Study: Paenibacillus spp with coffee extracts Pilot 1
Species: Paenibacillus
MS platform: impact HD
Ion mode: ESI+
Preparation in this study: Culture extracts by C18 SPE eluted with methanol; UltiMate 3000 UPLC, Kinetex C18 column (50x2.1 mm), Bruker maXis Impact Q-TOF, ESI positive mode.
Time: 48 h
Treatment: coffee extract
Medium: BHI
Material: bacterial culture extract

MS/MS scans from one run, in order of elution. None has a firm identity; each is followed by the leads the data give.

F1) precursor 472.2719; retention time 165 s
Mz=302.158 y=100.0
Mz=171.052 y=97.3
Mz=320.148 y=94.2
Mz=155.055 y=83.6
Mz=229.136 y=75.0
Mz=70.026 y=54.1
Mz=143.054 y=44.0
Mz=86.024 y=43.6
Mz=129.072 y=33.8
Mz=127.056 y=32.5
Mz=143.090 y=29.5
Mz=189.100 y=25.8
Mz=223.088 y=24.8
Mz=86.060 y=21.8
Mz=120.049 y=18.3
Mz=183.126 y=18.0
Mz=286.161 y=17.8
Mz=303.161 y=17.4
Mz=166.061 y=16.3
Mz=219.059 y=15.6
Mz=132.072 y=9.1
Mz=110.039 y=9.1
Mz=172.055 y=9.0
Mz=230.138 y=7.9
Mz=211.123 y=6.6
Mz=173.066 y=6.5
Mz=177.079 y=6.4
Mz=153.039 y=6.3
By mass alone: 86.060 C4H8NO+, 86.024 C3H4NO2+.

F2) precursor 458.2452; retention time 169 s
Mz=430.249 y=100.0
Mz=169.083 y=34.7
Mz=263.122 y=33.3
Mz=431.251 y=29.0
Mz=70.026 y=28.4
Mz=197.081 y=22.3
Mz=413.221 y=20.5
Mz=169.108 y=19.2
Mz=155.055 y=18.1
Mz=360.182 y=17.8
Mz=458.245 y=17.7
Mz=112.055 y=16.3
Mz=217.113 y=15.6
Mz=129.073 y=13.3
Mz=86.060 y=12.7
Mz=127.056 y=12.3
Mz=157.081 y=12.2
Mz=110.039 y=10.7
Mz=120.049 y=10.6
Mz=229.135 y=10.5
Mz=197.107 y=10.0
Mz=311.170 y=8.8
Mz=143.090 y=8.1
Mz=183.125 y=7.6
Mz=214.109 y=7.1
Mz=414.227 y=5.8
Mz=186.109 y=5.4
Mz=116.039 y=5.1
Mass differences fit CO to 430.249, CH3NO to 413.221. By mass alone: 169.108 C7H13N4O+, 86.060 C4H8NO+.

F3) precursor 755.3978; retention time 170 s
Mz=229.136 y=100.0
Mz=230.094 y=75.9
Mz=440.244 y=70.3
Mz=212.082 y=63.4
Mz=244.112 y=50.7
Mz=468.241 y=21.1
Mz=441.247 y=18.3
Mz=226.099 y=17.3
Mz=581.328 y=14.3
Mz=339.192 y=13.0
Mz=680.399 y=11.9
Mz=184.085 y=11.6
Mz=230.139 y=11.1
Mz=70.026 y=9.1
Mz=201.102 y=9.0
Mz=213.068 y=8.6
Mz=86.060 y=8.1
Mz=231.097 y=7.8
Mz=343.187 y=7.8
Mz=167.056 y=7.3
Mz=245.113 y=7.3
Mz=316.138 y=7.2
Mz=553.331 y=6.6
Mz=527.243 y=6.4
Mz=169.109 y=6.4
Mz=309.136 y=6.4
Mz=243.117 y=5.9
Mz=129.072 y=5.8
By mass alone: 167.056 C6H7N4O2+, 86.060 C4H8NO+.

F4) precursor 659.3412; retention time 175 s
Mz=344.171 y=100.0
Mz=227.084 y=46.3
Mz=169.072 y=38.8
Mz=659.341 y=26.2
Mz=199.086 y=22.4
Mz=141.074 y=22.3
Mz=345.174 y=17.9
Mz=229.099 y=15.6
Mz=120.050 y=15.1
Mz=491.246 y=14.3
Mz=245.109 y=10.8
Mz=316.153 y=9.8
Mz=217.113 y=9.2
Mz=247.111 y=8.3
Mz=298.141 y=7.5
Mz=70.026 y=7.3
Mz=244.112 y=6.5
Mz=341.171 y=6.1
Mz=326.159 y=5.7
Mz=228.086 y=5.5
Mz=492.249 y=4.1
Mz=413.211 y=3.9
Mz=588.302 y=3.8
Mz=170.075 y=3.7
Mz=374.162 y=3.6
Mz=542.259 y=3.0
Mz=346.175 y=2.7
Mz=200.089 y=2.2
Best ion formula, uncertain: C32H47N6O9+. The call may need more than this one scan. Confidence 0.72.
Possible structures for C32H46N6O9 [M+H]+ (probability): CC(N)C(=O)N1CCCC1C(=O)NC(Cc1ccccc1)C(=O)N1CCCC1C(=O)NC(CCC(=O)O)C(=O)NC(C(=O)O)C(C)C (in silico): 15% | none of these: 85%
Fragment ions: 659.341: precursor | 491.246: C19H35N6O9+ loss of C13H12 | 326.159: C16H24NO6+ | 247.111: C18H15O+ | 245.109: C5H17N4O7+ | 244.112: C18H14N+ | 199.086: C12H11N2O+ | 169.072: C6H9N4O2+

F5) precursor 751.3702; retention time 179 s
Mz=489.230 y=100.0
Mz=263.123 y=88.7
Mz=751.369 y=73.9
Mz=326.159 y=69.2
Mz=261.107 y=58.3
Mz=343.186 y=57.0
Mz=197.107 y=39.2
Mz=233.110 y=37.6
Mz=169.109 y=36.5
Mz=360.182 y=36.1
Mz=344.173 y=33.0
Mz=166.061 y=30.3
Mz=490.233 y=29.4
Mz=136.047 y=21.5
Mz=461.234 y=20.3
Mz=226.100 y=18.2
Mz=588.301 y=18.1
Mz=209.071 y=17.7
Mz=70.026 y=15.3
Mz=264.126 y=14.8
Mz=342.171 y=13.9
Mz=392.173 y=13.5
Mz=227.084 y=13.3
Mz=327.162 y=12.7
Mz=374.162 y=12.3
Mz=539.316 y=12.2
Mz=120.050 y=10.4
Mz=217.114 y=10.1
Best ion formula, uncertain: C38H51N6O10+. The call may need more than this one scan. Confidence 0.54.
Possible structures for C38H50N6O10 [M+H]+ (probability): CC(C)C(NC(=O)C1CCCN1C(=O)C(N)Cc1ccc(O)cc1)C(=O)NC(CCC(=O)O)C(=O)N1CCCC1C(=O)NC(Cc1ccccc1)C(=O)O: 35% | none of these: 65%
Fragment ions: 751.369: precursor | 588.301: C29H42N5O8+ loss of C9H9NO2 | 374.162: C21H20N5O2+ | 326.159: C16H24NO6+ | 263.123: C10H19N2O6+ | 261.107: C10H17N2O6+ | 226.100: C15H14O2+• | 209.071: C13H9N2O+ | 197.107: C13H13N2+ | 169.109: C7H13N4O+ | 166.061: C7H8N3O2+

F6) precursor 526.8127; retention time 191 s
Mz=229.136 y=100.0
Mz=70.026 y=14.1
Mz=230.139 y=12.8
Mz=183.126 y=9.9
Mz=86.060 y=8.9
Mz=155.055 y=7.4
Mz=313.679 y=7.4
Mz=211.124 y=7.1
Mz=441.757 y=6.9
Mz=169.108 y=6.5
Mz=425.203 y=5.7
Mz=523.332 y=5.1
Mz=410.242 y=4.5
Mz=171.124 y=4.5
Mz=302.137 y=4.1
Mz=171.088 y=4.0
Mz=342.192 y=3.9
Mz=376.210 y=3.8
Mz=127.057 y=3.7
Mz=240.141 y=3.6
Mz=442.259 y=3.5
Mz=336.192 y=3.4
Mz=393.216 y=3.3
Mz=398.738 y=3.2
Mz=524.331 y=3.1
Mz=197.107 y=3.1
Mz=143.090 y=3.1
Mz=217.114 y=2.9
By mass alone: 169.108 C7H13N4O+, 86.060 C4H8NO+.

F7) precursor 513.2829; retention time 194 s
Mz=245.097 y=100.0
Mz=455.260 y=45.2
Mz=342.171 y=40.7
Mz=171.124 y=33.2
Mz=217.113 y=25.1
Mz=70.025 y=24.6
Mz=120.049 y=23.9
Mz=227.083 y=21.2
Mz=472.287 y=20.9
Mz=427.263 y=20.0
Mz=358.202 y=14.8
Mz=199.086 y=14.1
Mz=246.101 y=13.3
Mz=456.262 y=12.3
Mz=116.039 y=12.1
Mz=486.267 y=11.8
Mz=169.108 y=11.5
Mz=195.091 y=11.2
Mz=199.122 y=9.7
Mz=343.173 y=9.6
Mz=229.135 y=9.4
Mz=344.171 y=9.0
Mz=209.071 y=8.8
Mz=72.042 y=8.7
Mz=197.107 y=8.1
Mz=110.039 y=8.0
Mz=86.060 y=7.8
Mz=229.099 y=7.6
By mass alone: 169.108 C7H13N4O+, 86.060 C4H8NO+.

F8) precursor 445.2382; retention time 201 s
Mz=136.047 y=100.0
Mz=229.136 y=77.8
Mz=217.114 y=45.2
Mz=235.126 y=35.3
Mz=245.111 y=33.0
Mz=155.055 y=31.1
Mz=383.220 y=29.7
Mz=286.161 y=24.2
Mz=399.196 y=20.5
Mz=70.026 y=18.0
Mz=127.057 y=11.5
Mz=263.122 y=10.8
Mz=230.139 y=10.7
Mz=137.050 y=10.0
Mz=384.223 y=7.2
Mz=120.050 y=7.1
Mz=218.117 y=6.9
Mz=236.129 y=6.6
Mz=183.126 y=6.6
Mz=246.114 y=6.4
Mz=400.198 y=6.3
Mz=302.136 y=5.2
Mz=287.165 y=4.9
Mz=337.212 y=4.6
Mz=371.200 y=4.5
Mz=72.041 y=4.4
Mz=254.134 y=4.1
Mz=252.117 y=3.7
Likely magnesium adduct ion: MgC17H38N2O8Na+. Confidence 0.53.

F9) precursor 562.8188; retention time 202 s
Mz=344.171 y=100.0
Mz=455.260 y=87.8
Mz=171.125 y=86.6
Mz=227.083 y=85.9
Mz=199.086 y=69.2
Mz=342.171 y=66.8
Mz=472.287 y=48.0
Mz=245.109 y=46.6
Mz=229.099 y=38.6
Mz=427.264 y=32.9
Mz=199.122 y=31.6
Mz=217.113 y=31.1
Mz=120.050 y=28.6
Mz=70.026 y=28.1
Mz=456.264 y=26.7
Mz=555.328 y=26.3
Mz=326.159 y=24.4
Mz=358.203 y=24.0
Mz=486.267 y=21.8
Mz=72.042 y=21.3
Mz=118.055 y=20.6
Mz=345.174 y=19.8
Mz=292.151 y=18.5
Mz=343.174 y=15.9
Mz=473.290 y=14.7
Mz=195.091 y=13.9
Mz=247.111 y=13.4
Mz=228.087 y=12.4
No confident match or formula.

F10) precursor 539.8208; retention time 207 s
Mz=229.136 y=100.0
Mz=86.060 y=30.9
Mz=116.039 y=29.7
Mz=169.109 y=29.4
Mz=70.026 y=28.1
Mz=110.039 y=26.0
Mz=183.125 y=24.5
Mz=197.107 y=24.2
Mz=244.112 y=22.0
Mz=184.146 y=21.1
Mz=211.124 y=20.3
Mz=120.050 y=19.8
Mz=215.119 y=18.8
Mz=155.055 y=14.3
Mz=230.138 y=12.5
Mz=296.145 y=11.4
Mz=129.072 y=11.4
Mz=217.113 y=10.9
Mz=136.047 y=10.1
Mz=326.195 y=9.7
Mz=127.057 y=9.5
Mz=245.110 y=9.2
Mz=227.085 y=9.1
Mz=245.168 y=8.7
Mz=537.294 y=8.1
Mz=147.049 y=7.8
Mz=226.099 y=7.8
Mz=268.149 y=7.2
By mass alone: 86.060 C4H8NO+.

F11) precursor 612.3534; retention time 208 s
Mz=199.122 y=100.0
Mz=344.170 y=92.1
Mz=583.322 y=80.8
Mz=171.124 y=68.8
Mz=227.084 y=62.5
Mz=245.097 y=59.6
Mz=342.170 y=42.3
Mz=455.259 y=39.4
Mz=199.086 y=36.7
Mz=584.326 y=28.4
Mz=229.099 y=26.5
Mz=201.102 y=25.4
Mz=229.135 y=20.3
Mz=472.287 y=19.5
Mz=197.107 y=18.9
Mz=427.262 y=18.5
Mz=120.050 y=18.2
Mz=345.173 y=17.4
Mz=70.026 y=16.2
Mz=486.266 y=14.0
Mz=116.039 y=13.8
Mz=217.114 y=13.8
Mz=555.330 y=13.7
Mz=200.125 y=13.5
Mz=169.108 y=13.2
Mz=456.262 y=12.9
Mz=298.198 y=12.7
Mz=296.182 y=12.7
By mass alone: 169.108 C7H13N4O+.

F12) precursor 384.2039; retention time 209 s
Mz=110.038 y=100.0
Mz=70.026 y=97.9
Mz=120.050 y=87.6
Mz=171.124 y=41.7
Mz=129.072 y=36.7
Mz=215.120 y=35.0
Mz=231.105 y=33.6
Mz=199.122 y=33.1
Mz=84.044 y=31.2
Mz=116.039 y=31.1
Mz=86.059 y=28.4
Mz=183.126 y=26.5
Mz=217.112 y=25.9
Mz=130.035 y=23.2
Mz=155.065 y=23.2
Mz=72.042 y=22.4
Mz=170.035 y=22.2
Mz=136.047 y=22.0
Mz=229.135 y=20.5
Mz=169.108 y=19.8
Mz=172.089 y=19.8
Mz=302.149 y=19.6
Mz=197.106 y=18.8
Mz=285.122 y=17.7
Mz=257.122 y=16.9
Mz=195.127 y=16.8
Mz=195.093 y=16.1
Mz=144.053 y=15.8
By mass alone: 171.124 C7H15N4O+, 169.108 C7H13N4O+, 86.059 C4H8NO+, 84.044 C4H6NO+. Often a marker: 84.044 (glutamate or glutamine fragment); isomers are possible.

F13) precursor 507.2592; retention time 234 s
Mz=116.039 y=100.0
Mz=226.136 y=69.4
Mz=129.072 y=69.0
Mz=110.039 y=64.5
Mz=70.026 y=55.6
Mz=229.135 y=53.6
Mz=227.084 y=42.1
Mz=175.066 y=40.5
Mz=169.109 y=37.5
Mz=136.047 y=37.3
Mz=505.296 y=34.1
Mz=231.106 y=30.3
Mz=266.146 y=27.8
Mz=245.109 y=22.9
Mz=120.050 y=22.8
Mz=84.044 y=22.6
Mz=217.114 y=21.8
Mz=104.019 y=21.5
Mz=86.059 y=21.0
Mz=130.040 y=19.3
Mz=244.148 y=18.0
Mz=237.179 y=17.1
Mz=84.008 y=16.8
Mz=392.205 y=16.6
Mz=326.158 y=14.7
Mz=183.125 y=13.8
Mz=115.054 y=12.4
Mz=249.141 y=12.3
By mass alone: 130.040 C7H4N3+, 115.054 C9H7+, 86.059 C4H8NO+, 84.044 C4H6NO+, 84.008 C3H2NO2+. Often a marker: 84.044 (glutamate or glutamine fragment); isomers are possible.

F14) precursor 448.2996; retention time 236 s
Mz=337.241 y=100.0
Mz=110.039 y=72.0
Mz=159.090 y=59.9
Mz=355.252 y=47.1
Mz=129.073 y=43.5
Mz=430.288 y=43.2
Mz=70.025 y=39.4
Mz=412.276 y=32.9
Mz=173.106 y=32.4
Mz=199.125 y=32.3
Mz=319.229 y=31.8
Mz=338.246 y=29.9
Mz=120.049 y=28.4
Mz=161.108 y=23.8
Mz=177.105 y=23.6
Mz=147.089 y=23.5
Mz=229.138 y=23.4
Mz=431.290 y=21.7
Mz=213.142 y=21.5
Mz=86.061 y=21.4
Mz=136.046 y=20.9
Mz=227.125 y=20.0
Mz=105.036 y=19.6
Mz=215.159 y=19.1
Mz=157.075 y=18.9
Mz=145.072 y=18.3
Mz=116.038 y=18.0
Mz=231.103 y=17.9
Mass differences fit H2O to 430.288, 2 H2O to 412.276.

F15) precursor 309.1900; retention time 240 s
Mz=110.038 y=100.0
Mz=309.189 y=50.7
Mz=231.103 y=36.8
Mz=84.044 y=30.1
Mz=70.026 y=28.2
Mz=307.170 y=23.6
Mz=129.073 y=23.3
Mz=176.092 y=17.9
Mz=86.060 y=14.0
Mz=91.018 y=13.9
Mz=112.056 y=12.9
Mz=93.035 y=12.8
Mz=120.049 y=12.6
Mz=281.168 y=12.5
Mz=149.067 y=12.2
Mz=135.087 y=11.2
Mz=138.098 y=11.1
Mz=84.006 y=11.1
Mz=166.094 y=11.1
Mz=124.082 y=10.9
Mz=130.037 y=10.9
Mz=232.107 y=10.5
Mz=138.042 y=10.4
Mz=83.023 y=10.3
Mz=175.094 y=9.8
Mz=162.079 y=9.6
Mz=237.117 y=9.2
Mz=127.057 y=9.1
By mass alone: 86.060 C4H8NO+, 84.044 C4H6NO+, 83.023 C3H3N2O+. Often a marker: 84.044 (glutamate or glutamine fragment); isomers are possible.
